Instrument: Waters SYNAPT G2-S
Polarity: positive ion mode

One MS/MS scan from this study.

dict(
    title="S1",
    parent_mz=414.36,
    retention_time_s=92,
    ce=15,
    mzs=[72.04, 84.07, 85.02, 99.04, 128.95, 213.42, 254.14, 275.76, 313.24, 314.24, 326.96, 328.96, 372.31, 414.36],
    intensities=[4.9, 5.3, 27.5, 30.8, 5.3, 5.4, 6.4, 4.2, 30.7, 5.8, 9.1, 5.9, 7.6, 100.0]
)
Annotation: Best ion formula, uncertain: C24H48NO4+. A better scan would help confirm this.
